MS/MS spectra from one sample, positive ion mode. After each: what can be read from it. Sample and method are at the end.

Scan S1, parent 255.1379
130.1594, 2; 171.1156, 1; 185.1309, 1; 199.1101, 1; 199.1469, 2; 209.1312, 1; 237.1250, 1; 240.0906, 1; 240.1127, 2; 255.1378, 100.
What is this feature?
The ion is C17H19O2+. This scan alone may not settle the call. It comes off at 21.0 min.

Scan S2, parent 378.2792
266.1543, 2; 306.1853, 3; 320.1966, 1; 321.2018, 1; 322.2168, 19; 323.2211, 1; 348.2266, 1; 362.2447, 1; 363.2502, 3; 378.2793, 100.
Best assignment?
Precursor loses C4H8 to 322.2168. Tentative formulas, best first: C26H36NO+ 0.87. Top candidate: [M+H]+ of C26H35NO. Assuming C26H36NO+: fragments: 322.2168 C22H28NO+, 306.1853 C21H24NO+, 266.1543 C18H20NO+. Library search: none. It comes off at 21.0 min.

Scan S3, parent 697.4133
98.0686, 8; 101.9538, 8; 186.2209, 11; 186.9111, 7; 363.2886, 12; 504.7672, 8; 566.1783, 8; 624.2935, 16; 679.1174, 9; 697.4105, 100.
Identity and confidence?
The ion is C35H62NaO12+. Another ion of the same compound would help confirm this. It comes off at 19.5 min.

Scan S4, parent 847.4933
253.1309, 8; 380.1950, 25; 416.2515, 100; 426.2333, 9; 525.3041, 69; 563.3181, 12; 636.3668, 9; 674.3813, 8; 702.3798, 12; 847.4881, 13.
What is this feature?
Likely formula C44H68N6O9 ([M+Na]+, ion C44H68N6NaO9+). This scan alone may not settle the call. (p = 0.75). It comes off at 19.6 min.
Peak assignments: 847.4881 C44H68N6NaO9+ precursor; 426.2333 C19H32N5O6+; 416.2515 C21H35N3NaO4+; 253.1309 C14H18N2NaO+

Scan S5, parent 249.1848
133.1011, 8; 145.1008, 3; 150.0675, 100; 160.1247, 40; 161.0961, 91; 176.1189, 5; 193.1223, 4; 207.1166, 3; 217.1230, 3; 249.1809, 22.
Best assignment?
Likely formula C16H24O2 ([M+H]+, ion C16H25O2+). (p = 0.83). It comes off at 20.1 min.
Peak assignments: 161.0961 C11H13O+ (C5H12O lost); 160.1247 C12H16+•; 150.0675 C9H10O2+•; 133.1011 C10H13+

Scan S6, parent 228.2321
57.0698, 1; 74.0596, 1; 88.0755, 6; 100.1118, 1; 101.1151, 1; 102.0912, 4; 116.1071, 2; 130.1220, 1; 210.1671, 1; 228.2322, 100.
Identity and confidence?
[M+H]+ of C14H29NO; probably Tetradecanamide, CCCCCCCCCCCCCC(N)=O or a near isomer. (p = 0.80). It comes off at 19.3 min.
Peak assignments: 228.2322 C14H30NO+ precursor; 130.1220 C7H16NO+ (C7H14 lost); 116.1071 C6H14NO+; 102.0912 C5H12NO+; 100.1118 C6H14N+; 88.0755 C4H10NO+; 74.0596 C3H8NO+; 57.0698 C4H9+
Possible structures for C14H29NO [M+H]+ (probability): Tetradecanamide, CCCCCCCCCCCCCC(N)=O 0.80; something else 0.20

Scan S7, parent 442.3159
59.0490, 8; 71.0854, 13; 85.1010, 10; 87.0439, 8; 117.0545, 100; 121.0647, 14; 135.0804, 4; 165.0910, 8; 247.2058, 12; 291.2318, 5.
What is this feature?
[M+NH4]+ of C24H40O6; a weak lead is CCCCCCCCCc1ccc(OCCOCCOCCOCC(=O)OC)cc1 or something close to it. Likely class: Phenol ethers. (p = 0.52). It comes off at 20.4 min.
Peak assignments: 291.2318 C19H31O2+; 247.2058 C17H27O+; 165.0910 C10H13O2+; 135.0804 C9H11O+; 121.0647 C8H9O+; 117.0545 C5H9O3+; 87.0439 C4H7O2+; 85.1010 C6H13+; 71.0854 C5H11+; 59.0490 C3H7O+
Possible structures for C24H40O6 [M+NH4]+ (probability): CCCCCCCCCc1ccc(OCCOCCOCCOCC(=O)OC)cc1 0.43; CCCCCCC(C)(C)c1ccc(OCCOCCOCCOCC(=O)OC)cc1 (in silico) 0.04; something else 0.53

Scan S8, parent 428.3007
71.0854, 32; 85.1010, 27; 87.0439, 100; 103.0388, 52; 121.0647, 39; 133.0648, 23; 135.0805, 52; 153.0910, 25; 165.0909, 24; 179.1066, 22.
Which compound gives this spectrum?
[M+NH4]+ of C23H38O6; a weak lead is 2-[2-[2-[2-(4-nonylphenoxy)ethoxy]ethoxy]ethoxy]acetic acid, CCCCCCCCCc1ccc(OCCOCCOCCOCC(=O)O)cc1 or something close to it. (p = 0.51). It comes off at 19.5 min.
Peak assignments: 179.1066 C11H15O2+; 165.0909 C10H13O2+; 153.0910 C9H13O2+; 135.0805 C9H11O+; 133.0648 C9H9O+; 121.0647 C8H9O+; 103.0388 C4H7O3+; 87.0439 C4H7O2+; 85.1010 C6H13+; 71.0854 C5H11+
Possible structures for C23H38O6 [M+NH4]+ (probability): 2-[2-[2-[2-(4-nonylphenoxy)ethoxy]ethoxy]ethoxy]acetic acid, CCCCCCCCCc1ccc(OCCOCCOCCOCC(=O)O)cc1 0.11; CCC(C)CCC(CC)c1ccc(OCCOCCOCCOCC(=O)O)cc1 0.08; something else 0.81

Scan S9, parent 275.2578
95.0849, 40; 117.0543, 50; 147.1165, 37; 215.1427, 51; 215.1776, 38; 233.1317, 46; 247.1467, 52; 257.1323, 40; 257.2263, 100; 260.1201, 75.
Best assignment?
The ion is C16H35O3+. This scan alone may not settle the call. It comes off at 19.9 min.

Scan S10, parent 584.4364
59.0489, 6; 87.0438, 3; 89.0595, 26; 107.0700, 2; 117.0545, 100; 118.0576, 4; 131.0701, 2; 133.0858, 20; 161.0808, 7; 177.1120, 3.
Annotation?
[M+NH4]+ of C29H58O10; a weak lead is CCCCCCCCCCCCOCCOCCOCCOCCOCCOCCOCCOCC(=O)OC or something close to it. (p = 0.62). It comes off at 20.0 min.
Peak assignments: 161.0808 C7H13O4+; 133.0858 C6H13O3+; 117.0545 C5H9O3+; 89.0595 C4H9O2+; 59.0489 C3H7O+
Possible structures for C29H58O10 [M+NH4]+ (probability): CCCCCCCCCCCCOCCOCCOCCOCCOCCOCCOCCOCC(=O)OC 0.62; something else 0.38

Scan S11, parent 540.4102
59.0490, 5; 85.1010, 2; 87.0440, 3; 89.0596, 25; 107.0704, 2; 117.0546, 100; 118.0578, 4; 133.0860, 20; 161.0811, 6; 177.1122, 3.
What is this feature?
[M+NH4]+ of C27H54O9; probably CCCCCCCCCCCCOCCOCCOCCOCCOCCOCCOCC(=O)OC or a near isomer. (p = 0.76). It comes off at 20.0 min.
Peak assignments: 161.0811 C7H13O4+; 133.0860 C6H13O3+; 117.0546 C5H9O3+; 89.0596 C4H9O2+; 59.0490 C3H7O+
Possible structures for C27H54O9 [M+NH4]+ (probability): CCCCCCCCCCCCOCCOCCOCCOCCOCCOCCOCC(=O)OC 0.76; something else 0.24

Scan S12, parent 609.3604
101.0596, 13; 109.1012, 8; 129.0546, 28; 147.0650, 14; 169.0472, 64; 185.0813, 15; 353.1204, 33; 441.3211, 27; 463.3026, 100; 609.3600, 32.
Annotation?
Ion formula probably C31H54NaO10+. It comes off at 20.8 min.
Peak assignments: 609.3600 C31H54NaO10+ precursor; 463.3026 C25H44NaO6+; 441.3211 C25H45O6+; 353.1204 C15H22NaO8+; 185.0813 C9H13O4+; 169.0472 C6H10NaO4+; 147.0650 C6H11O4+; 129.0546 C6H9O3+; 109.1012 C8H13+; 101.0596 C5H9O2+

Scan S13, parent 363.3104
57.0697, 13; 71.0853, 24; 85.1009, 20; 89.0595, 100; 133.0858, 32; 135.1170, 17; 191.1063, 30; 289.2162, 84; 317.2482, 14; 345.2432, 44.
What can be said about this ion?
[M+H]+ of C20H42O5; a weak lead is 3,6,9,12-Tetraoxatetracosan-1-ol, CCCCCCCCCCCCOCCOCCOCCOCCO or something close to it. Likely class: Organooxygen compounds. (p = 0.68). It comes off at 19.9 min.
Peak assignments: 135.1170 C10H15+; 85.1009 C6H13+; 71.0853 C5H11+; 57.0697 C4H9+
Possible structures for C20H42O5 [M+H]+ (probability): 3,6,9,12-Tetraoxatetracosan-1-ol, CCCCCCCCCCCCOCCOCCOCCOCCO 0.25; something else 0.75

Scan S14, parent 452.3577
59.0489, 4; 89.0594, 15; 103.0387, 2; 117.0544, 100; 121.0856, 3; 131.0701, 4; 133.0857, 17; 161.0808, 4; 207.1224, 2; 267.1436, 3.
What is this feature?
[M+NH4]+ of C23H46O7; a weak lead is CCCCCCCCCCCCOCCOCCOCCOCCOCC(=O)OC or something close to it. (p = 0.62). It comes off at 20.2 min.
Peak assignments: 133.0857 C6H13O3+; 117.0544 C5H9O3+; 89.0594 C4H9O2+; 59.0489 C3H7O+
Possible structures for C23H46O7 [M+NH4]+ (probability): CCCCCCCCCCCCOCCOCCOCCOCCOCC(=O)OC 0.62; CCCCCCCCCCCCOCCOCCOCCOCCOCCC(=O)O 0.04; something else 0.34

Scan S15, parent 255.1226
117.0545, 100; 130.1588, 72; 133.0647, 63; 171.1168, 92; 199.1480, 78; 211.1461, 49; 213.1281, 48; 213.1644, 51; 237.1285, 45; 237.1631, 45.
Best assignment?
The ion is C13H19O5+. This scan alone may not settle the call. It comes off at 19.9 min.

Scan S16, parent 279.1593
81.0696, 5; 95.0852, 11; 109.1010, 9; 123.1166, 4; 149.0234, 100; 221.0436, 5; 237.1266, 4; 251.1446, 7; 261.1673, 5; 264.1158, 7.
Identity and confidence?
Likely formula C16H22O4 ([M+H]+, ion C16H23O4+). (p = 1.00). It comes off at 19.3 min.
Peak assignments: 149.0234 C8H5O3+; 123.1166 C9H15+; 109.1010 C8H13+; 95.0852 C7H11+; 81.0696 C6H9+
Possible structures for C16H22O4 [M+H]+ (probability): Dibutyl phthalate, CCCCOC(=O)c1ccccc1C(=O)OCCCC 0.17; Diisobutyl phthalate, CC(C)COC(=O)c1ccccc1C(=O)OCC(C)C 0.05; Octyl hydrogen phthalate, CCCCCCCCOC(=O)c1ccccc1C(=O)O 0.04; MEHP, CCCCC(CC)COC(=O)c1ccccc1C(=O)O 0.04; Di-tert-butyl phthalate, CC(C)(C)OC(=O)c1ccccc1C(=O)OC(C)(C)C 0.03; something else 0.67

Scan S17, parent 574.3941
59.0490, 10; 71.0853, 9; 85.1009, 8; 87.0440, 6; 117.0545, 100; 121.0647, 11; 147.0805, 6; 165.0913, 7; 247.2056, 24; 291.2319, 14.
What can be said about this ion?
[M+NH4]+ of C30H52O9; a weak lead is CCCCCCCCCc1ccc(OCCOCCOCCOCCOCCOCCOCC(=O)OC)cc1 or something close to it. (p = 0.53). It comes off at 20.2 min.
Peak assignments: 291.2319 C19H31O2+; 247.2056 C17H27O+; 165.0913 C10H13O2+; 147.0805 C10H11O+; 121.0647 C8H9O+; 117.0545 C5H9O3+; 87.0440 C4H7O2+; 85.1009 C6H13+; 71.0853 C5H11+; 59.0490 C3H7O+
Possible structures for C30H52O9 [M+NH4]+ (probability): CCCCCCCCCc1ccc(OCCOCCOCCOCCOCCOCCOCC(=O)OC)cc1 0.41; CCCCCCCCCc1ccc(OCCOCCOCCOCCOCCOCCOCCC(=O)O)cc1 0.19; something else 0.40

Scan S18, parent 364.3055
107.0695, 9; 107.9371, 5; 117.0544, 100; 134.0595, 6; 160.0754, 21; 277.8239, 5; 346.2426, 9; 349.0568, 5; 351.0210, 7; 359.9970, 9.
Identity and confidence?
Ion formula probably C19H42NO5+. This scan alone may not settle the call. (p = 0.86). It comes off at 20.3 min.
Peak assignments: 117.0544 C5H9O3+; 107.0695 C4H11O3+

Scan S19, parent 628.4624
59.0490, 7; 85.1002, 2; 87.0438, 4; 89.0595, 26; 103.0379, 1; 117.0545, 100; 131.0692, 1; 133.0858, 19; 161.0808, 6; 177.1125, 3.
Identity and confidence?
[M+NH4]+ of C31H62O11; a weak lead is CCCCCCCCCCCCOCCOCCOCCOCCOCCOCCOCCOCCOCC(=O)OC or something close to it. Likely class: Carboxylic acids and derivatives. (p = 0.67). It comes off at 19.9 min.
Peak assignments: 161.0808 C7H13O4+; 133.0858 C6H13O3+; 117.0545 C5H9O3+; 89.0595 C4H9O2+; 87.0438 C4H7O2+; 59.0490 C3H7O+
Possible structures for C31H62O11 [M+NH4]+ (probability): CCCCCCCCCCCCOCCOCCOCCOCCOCCOCCOCCOCCOCC(=O)OC 0.67; something else 0.33

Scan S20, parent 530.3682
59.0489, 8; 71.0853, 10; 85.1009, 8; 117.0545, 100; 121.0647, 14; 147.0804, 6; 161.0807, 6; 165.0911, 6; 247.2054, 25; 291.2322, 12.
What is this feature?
[M+NH4]+ of C28H48O8; a weak lead is CCCCCCCCCc1ccc(OCCOCCOCCOCCOCCOCC(=O)OC)cc1 or something close to it. (p = 0.51). It comes off at 20.3 min.
Peak assignments: 291.2322 C19H31O2+; 247.2054 C17H27O+; 165.0911 C10H13O2+; 161.0807 C7H13O4+; 147.0804 C10H11O+; 121.0647 C8H9O+; 117.0545 C5H9O3+; 85.1009 C6H13+; 71.0853 C5H11+; 59.0489 C3H7O+
Possible structures for C28H48O8 [M+NH4]+ (probability): CCCCCCCCCc1ccc(OCCOCCOCCOCCOCCOCC(=O)OC)cc1 0.27; CCCCCCC(C)(C)c1ccc(OCCOCCOCCOCCOCCOCC(=O)OC)cc1 (in silico) 0.09; something else 0.64

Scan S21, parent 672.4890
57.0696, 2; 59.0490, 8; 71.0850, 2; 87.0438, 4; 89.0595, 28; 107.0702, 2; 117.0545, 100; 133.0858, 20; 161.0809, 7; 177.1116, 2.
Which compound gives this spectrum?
[M+NH4]+ of C33H66O12; a weak lead is CCCCCCCCCCCCOCCOCCOCCOCCOCCOCCOCCOCCOCCOCC(=O)OC or something close to it. (p = 0.69). It comes off at 19.9 min.
Peak assignments: 161.0809 C7H13O4+; 133.0858 C6H13O3+; 117.0545 C5H9O3+; 89.0595 C4H9O2+; 87.0438 C4H7O2+; 59.0490 C3H7O+
Possible structures for C33H66O12 [M+NH4]+ (probability): CCCCCCCCCCCCOCCOCCOCCOCCOCCOCCOCCOCCOCCOCC(=O)OC 0.69; something else 0.31

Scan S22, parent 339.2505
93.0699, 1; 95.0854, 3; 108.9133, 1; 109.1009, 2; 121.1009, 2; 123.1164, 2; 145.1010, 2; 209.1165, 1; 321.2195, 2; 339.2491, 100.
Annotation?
[M+Na]+ of C18H36O4; a weak lead is 9,10-Dihydroxystearic acid, CCCCCCCCC(O)C(O)CCCCCCCC(=O)O or something close to it. (p = 0.60). It comes off at 20.7 min.
Peak assignments: 339.2491 C18H36NaO4+ precursor; 145.1010 C11H13+; 123.1164 C9H15+; 121.1009 C9H13+; 109.1009 C8H13+; 95.0854 C7H11+; 93.0699 C7H9+
Possible structures for C18H36O4 [M+Na]+ (probability): 9,10-Dihydroxystearic acid, CCCCCCCCC(O)C(O)CCCCCCCC(=O)O 0.39; something else 0.61

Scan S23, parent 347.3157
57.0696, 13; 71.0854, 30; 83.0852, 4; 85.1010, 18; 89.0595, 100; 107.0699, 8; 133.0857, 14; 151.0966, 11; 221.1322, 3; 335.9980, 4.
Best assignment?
[M+H]+ of C20H42O4; a weak lead is 2-[2-(2-tetradecoxyethoxy)ethoxy]ethanol, CCCCCCCCCCCCCCOCCOCCOCCO or something close to it. (p = 0.52). It comes off at 20.9 min.
Peak assignments: 151.0966 C6H15O4+; 107.0699 C4H11O3+; 85.1010 C6H13+; 71.0854 C5H11+; 57.0696 C4H9+
Possible structures for C20H42O4 [M+H]+ (probability): 2-[2-(2-tetradecoxyethoxy)ethoxy]ethanol, CCCCCCCCCCCCCCOCCOCCOCCO 0.44; something else 0.56

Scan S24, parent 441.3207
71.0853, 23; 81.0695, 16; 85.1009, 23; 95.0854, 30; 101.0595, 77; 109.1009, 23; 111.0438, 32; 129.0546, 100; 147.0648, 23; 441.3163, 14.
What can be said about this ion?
Ion formula probably C25H45O6+. It comes off at 20.8 min.
Peak assignments: 441.3163 C25H45O6+ precursor; 147.0648 C6H11O4+; 129.0546 C6H9O3+; 111.0438 C6H7O2+; 109.1009 C8H13+; 101.0595 C5H9O2+; 95.0854 C7H11+; 85.1009 C6H13+; 81.0695 C6H9+; 71.0853 C5H11+

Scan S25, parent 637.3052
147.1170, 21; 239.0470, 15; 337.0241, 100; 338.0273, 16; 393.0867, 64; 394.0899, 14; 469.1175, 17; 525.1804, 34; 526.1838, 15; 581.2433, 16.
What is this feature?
Likely formula C33H50O8P2 ([M+H]+, ion C33H51O8P2+). (p = 0.80). It comes off at 20.9 min.
Peak assignments: 581.2433 C29H43O8P2+ (C4H8 lost); 525.1804 C25H35O8P2+; 469.1175 C21H27O8P2+; 393.0867 C15H23O8P2+; 337.0241 C11H15O8P2+; 239.0470 C11H12O4P+; 147.1170 C11H15+
Possible structures for C33H50O8P2 [M+H]+ (probability): CC(C)(C)c1ccc(OP2(=O)OCC3(CO2)COP(=O)(Oc2ccc(C(C)(C)C)cc2C(C)(C)C)OC3)c(C(C)(C)C)c1 0.48; something else 0.52

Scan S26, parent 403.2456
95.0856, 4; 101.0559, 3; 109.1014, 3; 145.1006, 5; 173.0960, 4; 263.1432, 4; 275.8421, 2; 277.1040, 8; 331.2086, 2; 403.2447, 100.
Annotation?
Ion formula probably C22H36NaO5+. (p = 0.79). It comes off at 20.7 min.
Peak assignments: 403.2447 C22H36NaO5+ precursor; 277.1040 C13H18NaO5+; 173.0960 C12H13O+; 145.1006 C11H13+; 109.1014 C8H13+; 95.0856 C7H11+

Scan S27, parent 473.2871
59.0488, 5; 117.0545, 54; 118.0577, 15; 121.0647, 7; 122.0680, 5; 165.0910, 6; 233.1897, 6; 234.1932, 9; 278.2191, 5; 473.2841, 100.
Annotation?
Likely formula C26H42O6 ([M+Na]+, ion C26H42NaO6+). This scan alone may not settle the call. (p = 0.80). It comes off at 19.8 min.
Peak assignments: 473.2841 C26H42NaO6+ precursor; 233.1897 C16H25O+; 165.0910 C10H13O2+; 121.0647 C8H9O+; 117.0545 C5H9O3+; 59.0488 C3H7O+
Possible structures for C26H42O6 [M+Na]+ (probability): CCCC1(C)CC2OC(=O)C=CC(C)CC3(O)OC(CC3(C)O)C(C)C=C(C)CCC2O1 0.10; CCCC1(C)CC2OC(=O)C=CC(C)CC(=O)C(C)(O)CC(O)C(C)C=C(C)CCC2O1 0.05; something else 0.85

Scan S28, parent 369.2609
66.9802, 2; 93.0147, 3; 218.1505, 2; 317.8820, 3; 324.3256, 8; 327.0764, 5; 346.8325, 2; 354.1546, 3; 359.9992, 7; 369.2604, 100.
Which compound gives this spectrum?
The ion is C19H38NaO5+. Another ion of the same compound would help confirm this. It comes off at 20.8 min.

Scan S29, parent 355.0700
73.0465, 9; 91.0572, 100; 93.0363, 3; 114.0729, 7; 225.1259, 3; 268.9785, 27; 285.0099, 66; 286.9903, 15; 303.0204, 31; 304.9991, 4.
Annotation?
Likely siloxane background ion. (p = 0.95). It comes off at 21.1 min.

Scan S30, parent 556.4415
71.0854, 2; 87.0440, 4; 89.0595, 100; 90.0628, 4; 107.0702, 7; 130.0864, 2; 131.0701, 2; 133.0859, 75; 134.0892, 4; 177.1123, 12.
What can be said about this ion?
[M+NH4]+ of C28H58O9; probably Octaethylene glycol monododecyl ether, CCCCCCCCCCCCOCCOCCOCCOCCOCCOCCOCCOCCO or a near isomer. Likely class: Organooxygen compounds. (p = 0.71). It comes off at 19.1 min.
Peak assignments: 177.1123 C8H17O4+; 133.0859 C6H13O3+; 107.0702 C4H11O3+; 89.0595 C4H9O2+; 87.0440 C4H7O2+
Possible structures for C28H58O9 [M+NH4]+ (probability): Octaethylene glycol monododecyl ether, CCCCCCCCCCCCOCCOCCOCCOCCOCCOCCOCCOCCO 0.71; something else 0.29

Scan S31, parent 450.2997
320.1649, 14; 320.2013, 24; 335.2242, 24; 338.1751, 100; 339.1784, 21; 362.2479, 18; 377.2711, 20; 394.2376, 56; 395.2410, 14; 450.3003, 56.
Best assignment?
Likely formula C29H39NO3 ([M+H]+, ion C29H40NO3+). (p = 0.72). It comes off at 20.1 min.
Peak assignments: 450.3003 C29H40NO3+ precursor; 394.2376 C25H32NO3+ (C4H8 lost); 377.2711 C26H35NO+•; 362.2479 C25H32NO+ (C4H8O2 lost); 338.1751 C21H24NO3+; 335.2242 C23H29NO+•; 320.2013 C22H26NO+; 320.1649 C21H22NO2+

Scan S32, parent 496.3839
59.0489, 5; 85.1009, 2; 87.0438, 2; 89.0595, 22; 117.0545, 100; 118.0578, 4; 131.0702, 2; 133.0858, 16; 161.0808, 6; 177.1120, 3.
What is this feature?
[M+NH4]+ of C25H50O8; probably CCCCCCCCCCCCOCCOCCOCCOCCOCCOCC(=O)OC or a near isomer. (p = 0.73). It comes off at 20.1 min.
Peak assignments: 161.0808 C7H13O4+; 133.0858 C6H13O3+; 117.0545 C5H9O3+; 89.0595 C4H9O2+; 59.0489 C3H7O+
Possible structures for C25H50O8 [M+NH4]+ (probability): CCCCCCCCCCCCOCCOCCOCCOCCOCCOCC(=O)OC 0.73; something else 0.27

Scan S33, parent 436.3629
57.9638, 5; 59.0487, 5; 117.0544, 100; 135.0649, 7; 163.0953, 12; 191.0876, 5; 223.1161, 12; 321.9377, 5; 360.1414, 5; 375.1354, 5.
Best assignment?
Likely formula C23H46O6 ([M+NH4]+, ion C23H50NO6+). This scan alone may not settle the call. (p = 0.92). It comes off at 20.3 min.
Peak assignments: 163.0953 C7H15O4+; 135.0649 C5H11O4+; 117.0544 C5H9O3+; 59.0487 C3H7O+
Possible structures for C23H46O6 [M+NH4]+ (probability): CCCCCCCCCCCCCCOCCOCCOCCOCC(=O)OC (in silico) 0.18; something else 0.82

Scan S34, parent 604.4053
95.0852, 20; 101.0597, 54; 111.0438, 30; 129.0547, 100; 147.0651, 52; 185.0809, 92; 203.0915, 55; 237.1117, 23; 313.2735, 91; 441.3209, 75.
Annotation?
Ion formula probably C31H58NO10+. It comes off at 21.0 min.
Peak assignments: 441.3209 C25H45O6+; 313.2735 C19H37O3+; 237.1117 C13H17O4+; 203.0915 C9H15O5+; 185.0809 C9H13O4+; 147.0651 C6H11O4+; 129.0547 C6H9O3+; 111.0438 C6H7O2+; 101.0597 C5H9O2+; 95.0852 C7H11+

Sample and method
Source given for the study: environmental samples
Acquired on: Q Exactive
Preparation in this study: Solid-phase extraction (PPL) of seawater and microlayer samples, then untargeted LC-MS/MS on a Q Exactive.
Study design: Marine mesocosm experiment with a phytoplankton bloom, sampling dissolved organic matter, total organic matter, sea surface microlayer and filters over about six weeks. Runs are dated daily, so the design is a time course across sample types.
Extract: solid-phase extraction (PPL)
Material: dissolved organic matter
Setting: seaspray mesocosm
Title: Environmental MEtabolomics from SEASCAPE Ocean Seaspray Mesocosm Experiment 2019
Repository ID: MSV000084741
